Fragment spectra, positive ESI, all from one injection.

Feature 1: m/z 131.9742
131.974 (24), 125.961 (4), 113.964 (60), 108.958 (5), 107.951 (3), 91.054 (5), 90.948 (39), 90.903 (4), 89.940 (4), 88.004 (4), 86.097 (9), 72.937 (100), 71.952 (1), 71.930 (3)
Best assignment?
Likely inorganic or metal-containing ion. Confidence 0.80. tR 2.7 min.

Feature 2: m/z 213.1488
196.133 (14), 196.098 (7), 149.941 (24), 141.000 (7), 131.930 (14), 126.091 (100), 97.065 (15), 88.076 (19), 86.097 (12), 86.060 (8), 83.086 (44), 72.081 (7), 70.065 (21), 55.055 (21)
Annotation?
Low-mass fragments fit 97.065 C6H9O+, 83.086 C6H11+, 55.055 C4H7+. tR 2.8 min.

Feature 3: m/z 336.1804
265.122 (32, C18H17O2+ (H9NO3 lost)), 255.104 (6), 223.108 (14), 177.103 (6), 171.112 (8), 171.082 (6, C12H11O+), 166.087 (28, C9H12NO2+), 145.066 (6), 133.065 (23, C9H9O+), 120.081 (25), 103.876 (6), 86.097 (100), 86.005 (5), 76.901 (5)
Which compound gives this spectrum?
The ion is C18H26NO5+. This scan alone may not settle the call. Confidence 0.95. tR 2.8 min.

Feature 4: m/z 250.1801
250.180 (98, precursor), 207.115 (8), 152.008 (5), 150.128 (38, C10H16N+), 136.112 (11, C9H14N+), 126.022 (100), 125.096 (17, C8H13O+), 107.085 (5, C8H11+), 101.060 (12, C5H9O2+), 97.102 (25, C7H13+), 83.086 (7, C6H11+), 66.959 (4), 55.055 (24, C4H7+)
Identity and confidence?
Best ion formula, uncertain: C15H24NO2+. Confidence 0.86. tR 2.8 min.

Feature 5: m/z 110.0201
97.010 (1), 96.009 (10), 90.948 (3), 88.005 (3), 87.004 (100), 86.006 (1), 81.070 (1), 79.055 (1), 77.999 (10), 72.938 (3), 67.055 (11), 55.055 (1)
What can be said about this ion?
Reads as magnesium adduct ion (MgC2H4N3O+). This scan alone may not settle the call. Confidence 0.90. tR 2.9 min.

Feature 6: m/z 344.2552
213.160 (21, C11H21N2O2+), 185.165 (66, C10H21N2O+), 100.947 (3), 86.097 (100, C5H12N+), 78.012 (3), 72.081 (45, C4H10N+), 63.994 (2)
Which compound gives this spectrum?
[M+H]+ of C17H33N3O4; a weak lead is Val-Leu-Ile, CCC(C)C(NC(=O)C(CC(C)C)NC(=O)C(N)C(C)C)C(=O)O or something close to it. Class: Polypeptides. Confidence 0.52. tR 2.9 min.
Structure candidates for C17H33N3O4 [M+H]+, most likely first: Val-Ile-Ile, CCC(C)C(NC(=O)C(NC(=O)C(N)C(C)C)C(C)CC)C(=O)O 0.06; Val-Ile-Leu, CCC(C)C(NC(=O)C(N)C(C)C)C(=O)NC(CC(C)C)C(=O)O 0.04; Val-Leu-Ile, CCC(C)C(NC(=O)C(CC(C)C)NC(=O)C(N)C(C)C)C(=O)O 0.03; other 0.87

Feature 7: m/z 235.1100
235.108 (100, precursor), 217.120 (6), 217.098 (83, C12H13N2O2+ (H2O lost)), 191.082 (58, C10H11N2O2+ (C2H4O lost)), 189.128 (5), 189.102 (16, C11H13N2O+ (CH2O2 lost)), 175.112 (4), 160.045 (5), 147.092 (17, C9H11N2+ (C3H4O3 lost)), 147.081 (3, C10H11O+ (C2H4N2O2 lost)), 60.012 (3)
Best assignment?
Likely formula C12H14N2O3 ([M+H]+, ion C12H15N2O3+). Confidence 0.86. tR 2.9 min.

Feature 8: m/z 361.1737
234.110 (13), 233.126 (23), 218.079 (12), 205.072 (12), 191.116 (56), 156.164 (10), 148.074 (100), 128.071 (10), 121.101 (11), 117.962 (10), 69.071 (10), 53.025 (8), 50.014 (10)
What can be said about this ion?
Candidate ion formulas, none certain: C17H26N2NaO5+ (score 0.16, explains 66%). Low-mass fragments fit 128.071 C6H10NO2+, 121.101 C9H13+. tR 2.9 min.

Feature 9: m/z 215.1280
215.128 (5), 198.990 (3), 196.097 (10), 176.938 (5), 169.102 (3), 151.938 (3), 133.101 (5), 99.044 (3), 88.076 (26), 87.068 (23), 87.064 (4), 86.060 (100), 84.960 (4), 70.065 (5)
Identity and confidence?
The ion is C11H19O4+. This scan alone may not settle the call. Some main peaks are unassigned, so the spectrum may be mixed. tR 3.0 min.

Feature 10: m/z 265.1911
265.191 (100, precursor), 247.132 (3), 182.050 (2), 166.142 (2), 165.139 (53, C10H17N2+), 109.076 (12, C6H9N2+), 107.048 (2), 101.060 (40, C5H9O2+), 83.049 (9, C5H7O+), 67.055 (2), 59.050 (4, C3H7O+), 55.055 (24, C4H7+)
Best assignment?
Best ion formula, uncertain: C15H25N2O2+. Confidence 0.63. tR 3.0 min.

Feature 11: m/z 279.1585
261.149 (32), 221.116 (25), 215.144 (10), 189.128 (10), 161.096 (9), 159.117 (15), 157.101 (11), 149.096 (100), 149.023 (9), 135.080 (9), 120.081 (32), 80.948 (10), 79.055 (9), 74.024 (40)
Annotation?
Neutral losses: H2O to 261.149. Low-mass fragments fit 159.117 C12H15+, 157.101 C12H13+, 149.096 C10H13O+, 120.081 C8H10N+, 79.055 C6H7+, 74.024 C2H4NO2+. tR 3.0 min.

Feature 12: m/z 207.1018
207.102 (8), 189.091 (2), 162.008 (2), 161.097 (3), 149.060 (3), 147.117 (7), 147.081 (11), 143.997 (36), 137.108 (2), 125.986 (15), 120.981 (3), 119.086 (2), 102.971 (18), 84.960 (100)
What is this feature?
Reads as calcium adduct ion (CaC6H19N2O3+). Confidence 0.75. tR 3.0 min.

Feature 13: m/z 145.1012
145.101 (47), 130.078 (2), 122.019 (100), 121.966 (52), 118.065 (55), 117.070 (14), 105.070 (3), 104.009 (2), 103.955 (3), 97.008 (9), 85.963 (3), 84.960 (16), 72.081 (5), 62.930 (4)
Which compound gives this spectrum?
Best ion formula, uncertain: C11H13+. Possibly formed in the source. Some main peaks are unassigned, so the spectrum may be mixed. tR 3.0 min.

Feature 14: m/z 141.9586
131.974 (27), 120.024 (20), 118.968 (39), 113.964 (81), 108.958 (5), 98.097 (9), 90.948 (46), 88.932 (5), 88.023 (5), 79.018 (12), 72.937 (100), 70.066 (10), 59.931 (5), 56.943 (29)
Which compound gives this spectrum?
Likely inorganic or metal-containing ion. Confidence 0.80. tR 3.0 min.

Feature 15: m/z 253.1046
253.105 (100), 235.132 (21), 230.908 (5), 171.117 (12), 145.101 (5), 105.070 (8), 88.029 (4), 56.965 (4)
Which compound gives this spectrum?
Best ion formula, uncertain: C11H18NaO5+. This ion alone may not settle the call. tR 3.1 min.

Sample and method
Organism or sample type: Rattus norvegicus
Instrument: Q Exactive
Preparation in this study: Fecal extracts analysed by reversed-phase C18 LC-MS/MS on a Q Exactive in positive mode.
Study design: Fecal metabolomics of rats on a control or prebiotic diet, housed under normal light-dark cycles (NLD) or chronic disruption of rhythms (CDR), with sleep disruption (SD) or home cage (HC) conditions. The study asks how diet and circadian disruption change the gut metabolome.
Material: feces
Setting: chronic disruption of rhythms
Treatment: prebiotic diet
Data set: ONR Primary - Rat - fecal
Keywords: ONR, Stool, metabolomics, sleep, GNPS
